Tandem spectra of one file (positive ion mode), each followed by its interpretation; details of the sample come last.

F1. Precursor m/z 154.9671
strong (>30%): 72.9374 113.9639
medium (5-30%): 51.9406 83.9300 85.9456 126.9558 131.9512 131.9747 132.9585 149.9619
Reads as inorganic or metal-containing ion. RT = 542 s

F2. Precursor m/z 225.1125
strong (>30%): 90.9768 93.0700 [C7H9+] 111.0443 [C6H7O2+] 165.0551 [C9H9O3+ (C3H8O lost)] 167.0705 [C9H11O3+ (C3H6O lost)]
medium (5-30%): 58.0657 84.9599 121.0651 [C8H9O+] 139.0758 [C8H11O2+ (C4H6O2 lost)] 162.0076
Best ion formula, uncertain: C12H17O4+. RT = 158 s.
Candidates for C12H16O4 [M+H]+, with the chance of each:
  Pogostone, Cc1cc(O)c(C(=O)CCC(C)C)c(=O)o1, p=14%
  CCOc1cc(C2OCC(C)O2)ccc1O, p=14%
  none of these, p=72%

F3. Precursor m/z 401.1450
strong (>30%): 167.0705 [C9H11O3+] 225.1124 [C12H17O4+]
medium (5-30%): 90.9768 111.0443 [C6H7O2+] 139.0757 [C8H11O2+] 168.0738 341.1570
weak (<5%): 86.0967 126.1279 240.2157
Best ion formula, uncertain: C18H25O10+. RT = 159 s

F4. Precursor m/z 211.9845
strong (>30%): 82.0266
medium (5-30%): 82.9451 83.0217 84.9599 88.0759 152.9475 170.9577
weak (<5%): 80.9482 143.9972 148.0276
Reads as inorganic or metal-containing ion. This scan alone may not settle the call. RT = 13 s

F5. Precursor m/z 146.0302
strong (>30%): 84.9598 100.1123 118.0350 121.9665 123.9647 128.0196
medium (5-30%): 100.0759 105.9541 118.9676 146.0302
Losses from the precursor: H2O to 128.0196, CO to 118.0350. RT = 549 s

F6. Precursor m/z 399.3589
strong (>30%): 296.2951 [C19H38NO+]
medium (5-30%): 64.9778 80.9481 82.9452 85.1014 [C6H13+] 90.9768 111.0442 [C6H7O2+] 128.9538 129.0549 [C6H9O3+] 297.2990
Likely pendecamaine, CCCCCCCCCCCCCCCC(=O)NCCC[N+](C)(C)CC(=O)[O-] or a close isomer (C23H46N2O3, [M+H]+). This scan alone may not settle the call. RT = 315 s.
Candidates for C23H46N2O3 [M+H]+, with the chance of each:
  pendecamaine, CCCCCCCCCCCCCCCC(=O)NCCC[N+](C)(C)CC(=O)[O-], p=77%
  none of these, p=23%

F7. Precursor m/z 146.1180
strong (>30%): 60.0449 [C2H6NO+ (C5H10O lost)] 69.0703 [C5H9+ (C2H7NO2 lost)] 84.0446 [C4H6NO+ (C3H10O lost)] 84.0810 [C5H10N+ (C2H6O2 lost)] 128.1074 [C7H14NO+ (H2O lost)] 130.0503
medium (5-30%): 72.0448 [C3H6NO+ (C4H10O lost)] 100.1122 [C6H14N+ (CH2O2 lost)] 123.9647 130.0867 [C6H12NO2+ (CH4 lost)]
Composition C7H16NO2+; not identified further. RT = 34 s

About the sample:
Sample origin: Homo sapiens
Acquired on: Q Exactive
Material: serum
Dataset: U19 T1000 Serum Untargeted Metabolomics
Repository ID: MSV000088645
